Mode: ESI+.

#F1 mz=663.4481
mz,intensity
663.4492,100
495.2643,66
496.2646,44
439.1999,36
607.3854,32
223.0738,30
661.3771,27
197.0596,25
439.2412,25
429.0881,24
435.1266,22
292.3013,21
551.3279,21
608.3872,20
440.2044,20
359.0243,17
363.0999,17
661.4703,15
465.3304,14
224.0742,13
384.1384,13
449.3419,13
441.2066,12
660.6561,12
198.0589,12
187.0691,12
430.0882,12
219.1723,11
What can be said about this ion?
Tentative composition C42H64O4P+. A better scan would help confirm this. Retention 13.6 min.

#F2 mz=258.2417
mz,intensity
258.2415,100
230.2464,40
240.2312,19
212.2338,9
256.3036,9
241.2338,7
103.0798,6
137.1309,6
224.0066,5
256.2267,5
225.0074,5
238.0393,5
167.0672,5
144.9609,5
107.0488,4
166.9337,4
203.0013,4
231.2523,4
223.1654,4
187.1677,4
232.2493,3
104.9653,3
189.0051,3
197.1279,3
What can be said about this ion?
Formula candidates: C15H32NO2+, score 0.54. Top candidate: [M+H]+ of C15H31NO2. Precursor loses H2O to 240.2312, CO to 230.2464, CH2O2 to 212.2338. Retention 9.3 min.

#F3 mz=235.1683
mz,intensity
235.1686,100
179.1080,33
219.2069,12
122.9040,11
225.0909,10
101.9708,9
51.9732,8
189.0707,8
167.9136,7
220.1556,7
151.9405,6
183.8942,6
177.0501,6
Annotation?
Tentative composition C15H23O2+. A better scan would help confirm this. Retention 9.3 min.

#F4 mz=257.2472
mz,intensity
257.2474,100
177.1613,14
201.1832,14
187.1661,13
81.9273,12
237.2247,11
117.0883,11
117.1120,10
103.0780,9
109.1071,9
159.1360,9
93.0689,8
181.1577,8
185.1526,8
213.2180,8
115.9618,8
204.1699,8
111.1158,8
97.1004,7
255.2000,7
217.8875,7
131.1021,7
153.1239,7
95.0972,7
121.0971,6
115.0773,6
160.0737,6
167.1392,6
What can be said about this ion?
Tentative composition C16H33O2+. A better scan would help confirm this. Retention 12.5 min.

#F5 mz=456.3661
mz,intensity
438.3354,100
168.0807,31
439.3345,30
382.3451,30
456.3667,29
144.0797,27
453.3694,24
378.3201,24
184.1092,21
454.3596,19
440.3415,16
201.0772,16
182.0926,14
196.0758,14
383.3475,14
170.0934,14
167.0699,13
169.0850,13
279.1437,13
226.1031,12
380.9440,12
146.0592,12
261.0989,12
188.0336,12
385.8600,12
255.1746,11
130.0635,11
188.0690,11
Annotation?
Precursor loses NH3 to 439.3345, C6H6 to 378.3201. Retention 11.3 min.

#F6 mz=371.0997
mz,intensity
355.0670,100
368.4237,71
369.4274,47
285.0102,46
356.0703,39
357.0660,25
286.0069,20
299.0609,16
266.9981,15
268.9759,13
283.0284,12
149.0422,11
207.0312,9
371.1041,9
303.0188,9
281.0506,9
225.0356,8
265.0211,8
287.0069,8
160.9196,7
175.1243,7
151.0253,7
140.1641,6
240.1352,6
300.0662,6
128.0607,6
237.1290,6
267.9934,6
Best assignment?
Reads as siloxane background ion. A better scan would help confirm this. Retention 13.1 min.

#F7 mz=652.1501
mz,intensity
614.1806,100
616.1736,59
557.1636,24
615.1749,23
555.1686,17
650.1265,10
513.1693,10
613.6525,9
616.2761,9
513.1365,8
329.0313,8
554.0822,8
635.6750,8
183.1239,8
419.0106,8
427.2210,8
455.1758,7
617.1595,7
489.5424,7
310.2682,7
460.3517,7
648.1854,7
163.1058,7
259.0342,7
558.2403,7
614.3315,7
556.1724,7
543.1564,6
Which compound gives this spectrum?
Precursor loses HCl to 616.1736. Fragments with one fitting formula: 163.1058 C6H15N2O3+. Retention 8.3 min.

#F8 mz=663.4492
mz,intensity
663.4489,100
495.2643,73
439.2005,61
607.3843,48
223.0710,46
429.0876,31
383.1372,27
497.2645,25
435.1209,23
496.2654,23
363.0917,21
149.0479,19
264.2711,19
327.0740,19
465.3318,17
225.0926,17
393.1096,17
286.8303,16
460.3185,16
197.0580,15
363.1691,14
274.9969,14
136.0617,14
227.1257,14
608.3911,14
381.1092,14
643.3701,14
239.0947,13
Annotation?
Tentative composition C42H64O4P+. A better scan would help confirm this. Retention 13.6 min.

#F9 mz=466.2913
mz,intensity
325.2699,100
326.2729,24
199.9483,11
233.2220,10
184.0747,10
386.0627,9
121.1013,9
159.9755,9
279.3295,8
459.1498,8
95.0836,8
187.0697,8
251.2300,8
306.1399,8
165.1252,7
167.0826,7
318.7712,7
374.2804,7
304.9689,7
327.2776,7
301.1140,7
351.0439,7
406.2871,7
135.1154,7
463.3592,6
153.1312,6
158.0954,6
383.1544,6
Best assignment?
Tentative composition C22H45NO7P+. Likely class: Glycerophospholipids. Retention 8.9 min.

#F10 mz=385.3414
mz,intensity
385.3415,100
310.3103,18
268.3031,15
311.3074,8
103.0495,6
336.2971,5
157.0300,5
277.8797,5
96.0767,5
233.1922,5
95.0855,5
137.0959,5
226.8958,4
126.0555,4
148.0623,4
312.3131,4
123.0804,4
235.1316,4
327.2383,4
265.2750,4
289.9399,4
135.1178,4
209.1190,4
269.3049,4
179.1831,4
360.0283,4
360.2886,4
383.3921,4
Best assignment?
Precursor loses C2H5NO2 to 310.3103. Fragments with one fitting formula: 135.1178 C10H15+. Retention 10.4 min.

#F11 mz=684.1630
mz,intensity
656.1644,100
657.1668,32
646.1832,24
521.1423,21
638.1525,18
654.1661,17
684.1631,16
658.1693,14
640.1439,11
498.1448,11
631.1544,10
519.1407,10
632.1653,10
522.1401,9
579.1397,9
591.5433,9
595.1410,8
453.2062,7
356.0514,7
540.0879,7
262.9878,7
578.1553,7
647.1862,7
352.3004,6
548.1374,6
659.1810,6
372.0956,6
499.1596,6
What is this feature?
Precursor loses CO to 656.1644, CH2O2 to 638.1525. Retention 8.5 min.

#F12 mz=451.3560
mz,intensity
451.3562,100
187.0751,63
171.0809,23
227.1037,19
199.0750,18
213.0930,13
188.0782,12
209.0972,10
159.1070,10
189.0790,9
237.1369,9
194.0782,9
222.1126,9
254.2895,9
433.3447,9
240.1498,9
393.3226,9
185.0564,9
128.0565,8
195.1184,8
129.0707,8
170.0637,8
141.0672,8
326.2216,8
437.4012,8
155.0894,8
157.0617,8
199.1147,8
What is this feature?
Formula candidates: C26H47N2O4+, score 0.71. Top candidate: [M+H]+ of C26H46N2O4. Precursor loses H2O to 433.3447. Retention 9.3 min.

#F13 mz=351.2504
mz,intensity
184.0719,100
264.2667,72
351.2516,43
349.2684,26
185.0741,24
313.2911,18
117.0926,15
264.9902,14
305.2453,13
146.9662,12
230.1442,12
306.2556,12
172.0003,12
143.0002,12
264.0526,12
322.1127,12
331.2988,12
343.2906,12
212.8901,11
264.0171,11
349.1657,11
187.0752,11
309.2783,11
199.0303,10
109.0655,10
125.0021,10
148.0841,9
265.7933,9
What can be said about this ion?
Precursor loses CH2O2 to 305.2453. Fragments with one fitting formula: 117.0926 C6H13O2+. Retention 11.7 min.

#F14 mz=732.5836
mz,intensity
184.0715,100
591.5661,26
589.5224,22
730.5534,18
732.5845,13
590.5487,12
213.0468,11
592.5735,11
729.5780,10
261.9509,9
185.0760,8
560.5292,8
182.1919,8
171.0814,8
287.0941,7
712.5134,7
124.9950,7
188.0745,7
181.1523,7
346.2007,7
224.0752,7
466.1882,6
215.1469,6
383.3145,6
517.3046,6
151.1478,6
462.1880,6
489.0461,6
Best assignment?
Tentative composition C41H83NO7P+. A better scan would help confirm this. Retention 12.7 min.

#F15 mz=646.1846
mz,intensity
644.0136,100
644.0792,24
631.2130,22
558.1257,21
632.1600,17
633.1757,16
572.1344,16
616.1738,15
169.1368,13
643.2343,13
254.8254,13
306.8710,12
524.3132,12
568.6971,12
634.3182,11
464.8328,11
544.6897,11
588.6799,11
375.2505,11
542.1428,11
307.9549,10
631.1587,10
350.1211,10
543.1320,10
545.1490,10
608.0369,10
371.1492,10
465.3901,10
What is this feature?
Tentative composition C36H33KNO8+. This ion alone may not settle the call. Much of the strong signal is not assigned to this ion. Retention 9.2 min.

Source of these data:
Source given for the study: mixed oral bacterial isolates
Acquired on: maXis
Medium: SHI medium with sucrose
Material: biofilm extract
Title: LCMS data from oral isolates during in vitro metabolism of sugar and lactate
Keywords: oral bacteria
